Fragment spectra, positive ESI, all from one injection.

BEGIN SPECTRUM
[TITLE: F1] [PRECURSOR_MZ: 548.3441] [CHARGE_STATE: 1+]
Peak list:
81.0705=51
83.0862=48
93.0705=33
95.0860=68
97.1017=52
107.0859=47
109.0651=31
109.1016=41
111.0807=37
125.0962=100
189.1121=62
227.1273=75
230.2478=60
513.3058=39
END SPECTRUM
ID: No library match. No confident formula. By mass alone: 111.0807 C7H11O+, 109.1016 C8H13+, 109.0651 C7H9O+, 107.0859 C8H11+, 97.1017 C7H13+, 95.0860 C7H11+, 93.0705 C7H9+, 83.0862 C6H11+, 81.0705 C6H9+. Observed at 4.8 min.

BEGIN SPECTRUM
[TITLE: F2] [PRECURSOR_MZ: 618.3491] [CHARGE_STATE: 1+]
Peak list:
95.0860=14 "C7H11+"
97.1017=26 "C7H13+"
123.0807=41
125.0963=44
153.0910=19 "C9H13O2+"
187.0965=14 "C9H15O4+"
189.1122=51 "C9H17O4+"
227.1277=100 "C12H19O4+"
228.1312=16
397.2219=29 "C21H33O7+"
413.2167=54 "C21H33O8+"
414.2202=14
583.3111=45 "C30H47O11+ (H2O + NH3 lost)"
584.3146=18
END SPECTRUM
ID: Ion formula probably C30H52NO12+. This ion alone may not settle the call. Confidence 0.68. Observed at 4.8 min.

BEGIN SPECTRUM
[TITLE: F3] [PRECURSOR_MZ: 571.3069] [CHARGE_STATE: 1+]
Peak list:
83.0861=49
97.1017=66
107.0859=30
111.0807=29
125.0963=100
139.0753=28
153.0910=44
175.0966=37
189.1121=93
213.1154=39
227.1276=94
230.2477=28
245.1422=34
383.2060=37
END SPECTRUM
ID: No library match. Ranked ion formulas (unconfirmed): C24H47N2O13+ 0.23. By mass alone: 111.0807 C7H11O+, 107.0859 C8H11+, 97.1017 C7H13+, 83.0861 C6H11+. Observed at 4.8 min.

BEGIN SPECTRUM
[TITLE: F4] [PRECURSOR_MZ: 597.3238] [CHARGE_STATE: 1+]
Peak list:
97.1016=7 "C7H13+"
107.0859=3 "C8H11+"
125.0962=9
183.0994=6 "C8H16NaO3+"
189.1120=6 "C9H17O4+"
211.0941=15 "C9H16NaO4+"
227.1276=12 "C12H19O4+"
230.2478=3
261.0755=3 "C14H13O5+"
409.2194=22 "C20H34NaO7+ (C9H16O4 lost)"
410.2233=6
437.2143=9 "C21H34NaO8+ (C8H16O3 lost)"
438.2174=3
597.3243=100 "C29H50NaO11+ precursor"
END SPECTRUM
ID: Ion formula probably C29H50NaO11+. Observed at 4.8 min.

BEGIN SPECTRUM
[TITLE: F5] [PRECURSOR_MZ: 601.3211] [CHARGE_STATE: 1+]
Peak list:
81.0705=19 "C6H9+"
95.0860=20 "C7H11+"
97.1017=34 "C7H13+"
123.0807=52
125.0963=53
153.0910=25 "C9H13O2+"
187.0964=16 "C9H15O4+"
189.1121=54 "C9H17O4+"
227.1277=100 "C12H19O4+"
228.1310=15
230.2478=49
397.2220=30 "C21H33O7+"
413.2168=42 "C21H33O8+ (C9H16O4 lost)"
583.3111=32 "C30H47O11+ (H2O lost)"
END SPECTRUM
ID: Ion C30H49O12+, likely [M+H]+ of C30H48O12; structure open. A better scan would help confirm this. Confidence 0.86. Observed at 4.8 min.

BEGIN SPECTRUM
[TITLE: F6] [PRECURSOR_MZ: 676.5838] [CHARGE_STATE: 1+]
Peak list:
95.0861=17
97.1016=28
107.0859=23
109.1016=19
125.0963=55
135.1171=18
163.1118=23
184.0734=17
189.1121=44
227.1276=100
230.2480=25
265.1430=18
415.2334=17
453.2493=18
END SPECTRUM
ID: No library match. No confident formula. By mass alone: 163.1118 C11H15O+, 135.1171 C10H15+, 109.1016 C8H13+, 107.0859 C8H11+, 97.1016 C7H13+, 95.0861 C7H11+. Observed at 4.8 min.

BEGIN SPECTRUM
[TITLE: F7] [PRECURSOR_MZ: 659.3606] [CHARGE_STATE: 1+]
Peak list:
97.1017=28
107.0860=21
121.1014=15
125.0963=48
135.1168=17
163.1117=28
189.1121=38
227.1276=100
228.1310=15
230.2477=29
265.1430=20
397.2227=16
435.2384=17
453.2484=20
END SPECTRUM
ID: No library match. No confident formula. By mass alone: 163.1117 C11H15O+, 135.1168 C10H15+, 121.1014 C9H13+, 107.0860 C8H11+, 97.1017 C7H13+. Observed at 4.8 min.

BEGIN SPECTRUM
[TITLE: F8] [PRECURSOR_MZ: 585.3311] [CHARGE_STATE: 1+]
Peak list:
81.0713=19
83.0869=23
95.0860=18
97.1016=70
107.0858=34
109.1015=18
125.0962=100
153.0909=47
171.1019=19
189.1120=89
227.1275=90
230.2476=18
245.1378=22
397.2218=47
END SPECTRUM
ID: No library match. No confident formula. By mass alone: 171.1019 C9H15O3+, 109.1015 C8H13+, 107.0858 C8H11+, 97.1016 C7H13+, 95.0860 C7H11+. Observed at 4.9 min.

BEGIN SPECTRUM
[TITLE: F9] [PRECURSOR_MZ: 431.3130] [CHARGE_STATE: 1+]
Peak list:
81.0704=2
93.0704=2
95.0860=2
107.0858=3
109.1015=2
119.0858=5 "C9H11+"
125.0963=3
133.0648=10 "C9H9O+"
135.0804=3
254.2477=100 "C16H32NO+ (C6H11NO5 lost)"
255.2511=21
268.2634=3
298.2739=21 "C18H36NO2+ (C4H7NO4 lost)"
299.2770=5
END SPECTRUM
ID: Ion formula probably C22H43N2O6+. A better scan would help confirm this. Confidence 0.62. Observed at 4.7 min.
Ranked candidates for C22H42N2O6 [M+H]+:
  CCCCCCCCCCCCCC(=O)N(CCO)CCN(CC(=O)O)CC(=O)O 0.25
  not listed 0.75

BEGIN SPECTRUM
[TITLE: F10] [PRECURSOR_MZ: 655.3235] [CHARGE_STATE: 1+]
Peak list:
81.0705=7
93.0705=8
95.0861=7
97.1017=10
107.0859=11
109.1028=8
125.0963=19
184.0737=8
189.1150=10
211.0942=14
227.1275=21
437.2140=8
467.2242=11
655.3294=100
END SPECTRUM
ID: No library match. No confident formula. By mass alone: 107.0859 C8H11+, 97.1017 C7H13+, 95.0861 C7H11+, 93.0705 C7H9+, 81.0705 C6H9+. Observed at 4.7 min.

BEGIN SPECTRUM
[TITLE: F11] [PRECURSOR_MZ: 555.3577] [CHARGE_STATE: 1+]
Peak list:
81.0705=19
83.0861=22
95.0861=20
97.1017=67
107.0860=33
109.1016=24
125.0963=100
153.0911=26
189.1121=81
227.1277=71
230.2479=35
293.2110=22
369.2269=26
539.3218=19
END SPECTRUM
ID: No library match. Ranked ion formulas (unconfirmed): C28H51N4O5S+ 0.11. By mass alone: 109.1016 C8H13+, 107.0860 C8H11+, 97.1017 C7H13+, 95.0861 C7H11+, 83.0861 C6H11+, 81.0705 C6H9+. Observed at 4.8 min.

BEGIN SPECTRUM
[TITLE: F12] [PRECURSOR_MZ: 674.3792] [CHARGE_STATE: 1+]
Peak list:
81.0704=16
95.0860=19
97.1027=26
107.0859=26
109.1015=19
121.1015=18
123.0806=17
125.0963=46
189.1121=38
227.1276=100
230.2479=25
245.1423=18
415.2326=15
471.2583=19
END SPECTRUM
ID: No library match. Ranked ion formulas (unconfirmed): C30H62NO11P2+ 0.09. By mass alone: 121.1015 C9H13+, 109.1015 C8H13+, 107.0859 C8H11+, 95.0860 C7H11+, 81.0704 C6H9+. Observed at 4.8 min.

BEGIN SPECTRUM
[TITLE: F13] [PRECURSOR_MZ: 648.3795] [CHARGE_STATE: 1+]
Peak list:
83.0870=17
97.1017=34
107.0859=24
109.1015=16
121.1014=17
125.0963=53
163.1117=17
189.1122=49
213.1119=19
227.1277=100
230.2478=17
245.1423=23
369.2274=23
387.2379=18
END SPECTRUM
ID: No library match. No confident formula. By mass alone: 163.1117 C11H15O+, 121.1014 C9H13+, 109.1015 C8H13+, 107.0859 C8H11+, 97.1017 C7H13+. Observed at 4.8 min.

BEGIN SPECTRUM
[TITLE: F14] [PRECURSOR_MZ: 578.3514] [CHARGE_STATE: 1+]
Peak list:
83.0860=39 "C6H11+"
93.0705=31 "C7H9+"
95.0496=30 "C6H7O+"
95.0862=47 "C7H11+"
97.1016=52 "C7H13+"
99.0445=35 "C5H7O2+"
107.0859=56 "C8H11+"
109.1016=30 "C8H13+"
111.0810=35 "C7H11O+"
125.0963=100
189.1121=68 "C9H17O4+"
213.1122=37 "C11H17O4+"
227.1271=73 "C12H19O4+"
363.2140=58
END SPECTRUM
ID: Ion formula probably C28H52NO11+. A better scan would help confirm this. Confidence 0.87. Observed at 4.7 min.

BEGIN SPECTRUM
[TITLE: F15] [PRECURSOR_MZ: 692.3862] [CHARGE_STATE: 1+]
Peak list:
93.0704=15 "C7H9+"
97.1017=37 "C7H13+"
107.0859=23 "C8H11+"
125.0963=57
153.0910=16 "C9H13O2+"
161.0961=14 "C11H13O+"
184.0733=23 "C9H12O4+•"
189.1120=50 "C9H17O4+"
227.1276=100 "C12H19O4+"
415.2326=25 "C21H35O8+"
469.2419=16 "C24H37O9+"
487.2527=32 "C24H39O10+"
639.3342=17
657.3455=15
END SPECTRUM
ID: Ion C33H58NO14+, likely [M+NH4]+ of C33H54O14; structure open. Confidence 0.83. Observed at 4.7 min.

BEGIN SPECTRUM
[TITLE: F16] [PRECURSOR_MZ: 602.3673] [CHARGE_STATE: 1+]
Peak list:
83.0869=2
97.1016=3
107.0859=2
121.1014=1
125.0963=4
189.1121=3
212.2371=2
227.1276=5 "C12H19O4+"
230.2269=6
230.2478=100 "C14H32NO+"
231.2511=18
343.0810=3
373.1279=10
374.1310=3
END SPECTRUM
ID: Ion formula probably C32H53NNaO8+. This ion alone may not settle the call. Confidence 0.50. Observed at 4.7 min.

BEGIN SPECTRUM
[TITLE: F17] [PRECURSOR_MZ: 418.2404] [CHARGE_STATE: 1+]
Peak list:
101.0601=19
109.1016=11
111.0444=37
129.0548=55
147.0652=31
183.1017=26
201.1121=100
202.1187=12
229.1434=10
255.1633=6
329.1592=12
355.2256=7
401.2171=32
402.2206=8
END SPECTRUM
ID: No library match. No confident formula. By mass alone: 129.0548 C6H9O3+, 111.0444 C6H7O2+, 109.1016 C8H13+, 101.0601 C5H9O2+. Observed at 4.8 min.

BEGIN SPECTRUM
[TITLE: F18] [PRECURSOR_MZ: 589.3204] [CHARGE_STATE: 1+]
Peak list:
83.0861=29 "C6H11+"
97.1016=38 "C7H13+"
111.0808=17 "C7H11O+"
125.0963=60
153.0910=20 "C9H13O2+"
175.0965=26 "C8H15O4+"
189.1121=60 "C9H17O4+"
213.1121=44 "C11H17O4+"
227.1277=100 "C12H19O4+"
383.2061=37 "C20H31O7+"
397.2219=19 "C21H33O7+ (C8H16O5 lost)"
401.2168=40 "C20H33O8+ (C9H16O4 lost)"
415.2322=21 "C21H35O8+ (C8H14O4 lost)"
553.3004=19 "C29H45O10+ (2 H2O lost)"
END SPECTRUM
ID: Ion formula probably C29H49O12+. Observed at 4.8 min.

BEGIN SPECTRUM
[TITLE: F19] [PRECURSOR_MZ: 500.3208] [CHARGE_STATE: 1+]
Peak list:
89.0602=34 "C4H9O2+"
93.0703=31 "C7H9+"
95.0860=40 "C7H11+"
107.0859=39 "C8H11+"
125.0962=48
133.1029=30
149.0961=35 "C10H13O+"
151.1119=37 "C10H15O+"
153.0910=30 "C9H13O2+"
167.1068=55 "C10H15O2+"
183.1017=54 "C10H15O3+"
195.1015=100 "C11H15O3+"
277.1798=43 "C17H25O3+"
295.1902=66 "C17H27O4+"
END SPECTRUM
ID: The ion is C26H46NO8+. A better scan would help confirm this. Confidence 0.93. Observed at 4.8 min.

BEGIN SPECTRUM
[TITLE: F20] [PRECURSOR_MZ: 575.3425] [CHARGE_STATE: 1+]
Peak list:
83.0861=17 "C6H11+"
97.1016=66 "C7H13+"
107.0859=20 "C8H11+"
125.0962=99
153.0909=17 "C9H13O2+"
171.1014=22 "C9H15O3+"
189.1121=100 "C9H17O4+"
227.1276=85 "C12H19O4+"
245.1381=22 "C12H21O5+"
369.2269=39 "C20H33O6+"
387.2374=46 "C20H35O7+ (C9H16O4 lost)"
415.2322=25 "C21H35O8+ (C8H16O3 lost)"
539.3214=19 "C29H47O9+ (2 H2O lost)"
557.3317=14 "C29H49O10+ (H2O lost)"
END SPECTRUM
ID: Ion formula probably C29H51O11+. Observed at 4.8 min.

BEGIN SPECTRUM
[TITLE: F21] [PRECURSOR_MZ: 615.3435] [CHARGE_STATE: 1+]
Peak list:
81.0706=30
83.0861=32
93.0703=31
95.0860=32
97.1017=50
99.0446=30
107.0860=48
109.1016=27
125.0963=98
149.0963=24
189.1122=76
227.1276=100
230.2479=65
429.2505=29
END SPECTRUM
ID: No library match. Ranked ion formulas (unconfirmed): C37H47N2O6+ 0.18. By mass alone: 149.0963 C10H13O+, 109.1016 C8H13+, 107.0860 C8H11+, 99.0446 C5H7O2+, 97.1017 C7H13+, 95.0860 C7H11+, 93.0703 C7H9+, 83.0861 C6H11+, 81.0706 C6H9+. Observed at 4.8 min.

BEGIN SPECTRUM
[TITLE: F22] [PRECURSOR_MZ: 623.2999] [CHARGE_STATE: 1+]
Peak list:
95.0860=4 "C7H11+"
97.1016=6 "C7H13+"
107.0859=5 "C8H11+"
123.0806=5
125.0962=10
189.1121=7 "C9H17O4+"
209.0784=27 "C9H14NaO4+"
211.0940=11 "C9H16NaO4+"
227.1275=12 "C12H19O4+"
230.2476=13
435.1983=15 "C21H32NaO8+ (C9H16O4 lost)"
436.2018=4
437.2132=13 "C21H34NaO8+ (C9H14O4 lost)"
623.3026=100 "C30H48NaO12+ precursor"
END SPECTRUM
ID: Ion formula probably C30H48NaO12+. Confidence 0.58. Observed at 4.8 min.

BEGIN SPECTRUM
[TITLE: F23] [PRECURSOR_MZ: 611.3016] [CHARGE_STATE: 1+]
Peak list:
83.0861=3 "C6H11+"
97.1017=4 "C7H13+"
125.0963=6
189.1122=4 "C9H17O4+"
197.0784=8 "C8H14NaO4+"
211.0941=17 "C9H16NaO4+"
213.1121=4 "C11H17O4+"
227.1277=9 "C12H19O4+"
230.2477=4
423.1982=20 "C20H32NaO8+ (C9H16O4 lost)"
424.2014=5
437.2143=11 "C21H34NaO8+ (C8H14O4 lost)"
438.2180=3
611.3033=100 "C29H48NaO12+ precursor"
END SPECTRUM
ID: Ion formula probably C29H48NaO12+. Observed at 4.8 min.

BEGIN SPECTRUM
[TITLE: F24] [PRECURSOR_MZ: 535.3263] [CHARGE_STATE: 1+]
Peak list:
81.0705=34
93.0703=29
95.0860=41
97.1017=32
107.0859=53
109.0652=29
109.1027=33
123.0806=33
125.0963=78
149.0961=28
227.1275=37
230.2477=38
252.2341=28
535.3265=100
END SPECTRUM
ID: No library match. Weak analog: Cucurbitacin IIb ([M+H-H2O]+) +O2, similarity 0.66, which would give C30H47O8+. Ranked ion formulas (unconfirmed): C30H47O8+ 0.66. Under C30H47O8+: peaks explained: 227.1275 C12H19O4+, 149.0961 C10H13O+, 109.0652 C7H9O+, 107.0859 C8H11+, 97.1017 C7H13+, 95.0860 C7H11+, 93.0703 C7H9+, 81.0705 C6H9+. Observed at 4.9 min.

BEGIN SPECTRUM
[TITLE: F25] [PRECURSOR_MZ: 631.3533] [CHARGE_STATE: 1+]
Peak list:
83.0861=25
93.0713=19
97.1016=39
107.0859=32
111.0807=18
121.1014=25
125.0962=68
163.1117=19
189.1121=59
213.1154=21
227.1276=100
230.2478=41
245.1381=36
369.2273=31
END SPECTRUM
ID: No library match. No confident formula. By mass alone: 163.1117 C11H15O+, 121.1014 C9H13+, 111.0807 C7H11O+, 107.0859 C8H11+, 97.1016 C7H13+, 83.0861 C6H11+. Observed at 4.8 min.

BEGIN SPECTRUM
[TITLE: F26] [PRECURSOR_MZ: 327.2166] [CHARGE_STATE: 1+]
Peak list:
81.0705=35 "C6H9+"
83.0498=28 "C5H7O+"
83.0861=34 "C6H11+"
93.0704=30 "C7H9+"
95.0860=31 "C7H11+"
99.0445=29 "C5H7O2+"
101.0601=100 "C5H9O2+"
107.0859=32 "C8H11+"
109.1015=24 "C8H13+"
111.0444=100 "C6H7O2+"
129.0548=63 "C6H9O3+ (C12H22O2 lost)"
147.0651=27 "C6H11O4+ (C12H20O lost)"
163.1481=39 "C12H19+ (C6H12O5 lost)"
181.1587=29 "C12H21O+ (C6H10O4 lost)"
END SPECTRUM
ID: Ion formula probably C18H31O5+. Confidence 0.85. Observed at 4.8 min.

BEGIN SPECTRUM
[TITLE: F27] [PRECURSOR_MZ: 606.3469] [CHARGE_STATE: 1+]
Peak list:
83.0861=25 "C6H11+"
97.1016=29 "C7H13+"
125.0963=49
153.0910=16 "C9H13O2+"
175.0965=20 "C8H15O4+"
189.1121=50 "C9H17O4+"
213.1121=48 "C11H17O4+"
227.1277=100 "C12H19O4+"
383.2061=40 "C20H31O7+"
397.2220=21 "C21H33O7+"
401.2168=53 "C20H33O8+"
415.2323=26 "C21H35O8+ (C8H17NO4 lost)"
553.3003=23 "C29H45O10+ (2 H2O + NH3 lost)"
571.3108=21 "C29H47O11+ (H2O + NH3 lost)"
END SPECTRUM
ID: Ion formula probably C29H52NO12+. Observed at 4.8 min.

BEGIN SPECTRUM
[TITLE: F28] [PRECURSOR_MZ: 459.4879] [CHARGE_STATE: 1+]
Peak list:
83.0498=1
107.0858=5 "C8H11+"
111.0445=1
119.0857=61
120.0891=6
125.0963=1
129.0548=2
133.0656=1
135.0805=15
212.2364=2
230.2478=100 "C14H32NO+"
231.2511=17
281.1393=2
415.2109=3
END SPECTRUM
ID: Ion formula probably C28H63N2O2+. Confidence 0.68. Observed at 4.9 min.

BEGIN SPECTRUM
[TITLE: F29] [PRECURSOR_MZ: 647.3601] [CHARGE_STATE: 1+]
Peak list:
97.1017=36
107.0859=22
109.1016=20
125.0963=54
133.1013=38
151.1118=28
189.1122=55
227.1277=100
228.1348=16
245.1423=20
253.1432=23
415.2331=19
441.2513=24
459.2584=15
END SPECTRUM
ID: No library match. No confident formula. By mass alone: 151.1118 C10H15O+, 133.1013 C10H13+, 109.1016 C8H13+, 107.0859 C8H11+, 97.1017 C7H13+. Observed at 4.7 min.

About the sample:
Listed for the study as a whole: Homo sapiens, environmental samples
Instrument: Orbitrap (Q-Exactive)
Preparation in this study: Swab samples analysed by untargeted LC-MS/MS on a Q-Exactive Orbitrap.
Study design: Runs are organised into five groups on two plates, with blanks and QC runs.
Material: swab
